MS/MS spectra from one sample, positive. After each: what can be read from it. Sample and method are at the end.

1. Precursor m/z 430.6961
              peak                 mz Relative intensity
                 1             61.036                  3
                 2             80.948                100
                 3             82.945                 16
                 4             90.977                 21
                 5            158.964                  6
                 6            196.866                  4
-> Likely inorganic or metal-containing ion. Eluted at 8.4 min. Collision energy 50.

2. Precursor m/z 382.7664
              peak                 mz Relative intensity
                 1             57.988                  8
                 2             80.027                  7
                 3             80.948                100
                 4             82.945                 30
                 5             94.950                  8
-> Likely inorganic or metal-containing ion. Eluted at 8.4 min. Collision energy 50.

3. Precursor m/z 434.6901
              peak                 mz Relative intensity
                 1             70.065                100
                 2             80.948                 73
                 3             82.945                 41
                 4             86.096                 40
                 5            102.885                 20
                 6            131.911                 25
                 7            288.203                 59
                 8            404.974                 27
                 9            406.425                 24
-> Likely inorganic or metal-containing ion. A better scan would help confirm this. Eluted at 8.5 min. Collision energy 50.

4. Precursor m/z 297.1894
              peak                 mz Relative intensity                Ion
                 1             95.948                 38
                 2            151.084                100      C6H12N2NaO+
                 3            169.095                 75     C6H14N2NaO2+
                 4            183.040                 32
                 5            253.719                 33
                 6            286.039                 35
                 7            297.189                 56        precursor
-> Best ion formula, uncertain: C12H26N4NaO3+. A better scan would help confirm this. Eluted at 8.5 min. Collision energy 50.

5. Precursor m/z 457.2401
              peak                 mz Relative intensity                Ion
                 1             86.097                 37          C5H12N+
                 2            110.071                100          C5H8N3+
                 3            156.077                 65       C6H10N3O2+
                 4            173.129                 38       C8H17N2O2+
                 5            239.267                 12
-> Best ion formula, uncertain: C19H33N6O7+. Eluted at 8.6 min. Collision energy 50.
Possible structures for C19H32N6O7 [M+H]+ (probability): CCC(C)C(NC(=O)C(CO)NC(=O)C(N)C(C)O)C(=O)NC(Cc1cnc[nH]1)C(=O)O (in silico), p=0.11; none of these, p=0.89

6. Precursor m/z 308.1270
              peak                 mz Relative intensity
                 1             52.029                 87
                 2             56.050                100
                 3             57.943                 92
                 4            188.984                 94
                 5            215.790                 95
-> Composition C11H22N3O5S+; not identified further. A better scan would help confirm this. Some main peaks are unassigned, so the spectrum may be mixed. Eluted at 8.7 min. Collision energy 50.

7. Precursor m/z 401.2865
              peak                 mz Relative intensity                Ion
                 1             60.055                 12
                 2             69.070                 12            C5H9+
                 3             70.065                 69           C4H8N+
                 4             86.096                100          C5H12N+
                 5            112.087                 11         C5H10N3+
                 6            115.087                  8        C5H11N2O+
                 7            156.113                  6        C7H14N3O+
                 8            158.092                  6       C6H12N3O2+
                 9            175.119                 25       C6H15N4O2+
                10            229.155                  7      C11H21N2O3+
                11            253.165                 20      C12H21N4O2+
                12            271.176                 20      C12H23N4O3+
                13            288.203                 71      C12H26N5O3+
                14            401.286                 27        precursor
-> [M+H]+ of C18H36N6O4; a weak lead is Ile-Arg-Leu, CCC(C)C(N)C(=O)NC(CCCN=C(N)N)C(=O)NC(CC(C)C)C(=O)O or something close to it. Eluted at 8.7 min. Collision energy 50.

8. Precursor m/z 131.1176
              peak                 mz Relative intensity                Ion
                 1             44.049                 16 C2H6N+ (loss of C4H9NO)
                 2             46.029                 11 CH4NO+ (loss of C5H11N)
                 3             58.029                 10 C2H4NO+ (loss of C4H11N)
                 4             68.049                 47 C4H6N+ (loss of C2H9NO)
                 5             69.070                 32 C5H9+ (loss of CH6N2O)
                 6             72.080                  8 C4H10N+ (loss of C2H5NO)
                 7             85.084                 12
                 8             86.060                100 C4H8NO+ (loss of C2H7N)
                 9             86.096                 58 C5H12N+ (loss of CH3NO)
                10            103.054                 26
                11            114.091                 25 C6H12NO+ (loss of NH3)
                12            131.118                 11        precursor
-> [M+H]+ of C6H14N2O; best candidate, uncertain: N-(5-aminopentyl)formamide, NCCCCCNC=O. Eluted at 8.8 min. Collision energy 50.
Possible structures for C6H14N2O [M+H]+ (probability): N-(5-aminopentyl)formamide, NCCCCCNC=O, p=0.52; N-(1-aminopentyl)formamide, CCCCC(N)NC=O, p=0.04; none of these, p=0.44

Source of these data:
Organism or sample type: Escherichia coli
Acquired on: Thermo Orbitrap Exploris 240
Dose: 4x MIC
Strain: clinical isolate
Material: culture supernatant
Time: 2 h
Sample: timepoint: 2h; treatment: 4MIC CZA - 0MIC TGC
Project: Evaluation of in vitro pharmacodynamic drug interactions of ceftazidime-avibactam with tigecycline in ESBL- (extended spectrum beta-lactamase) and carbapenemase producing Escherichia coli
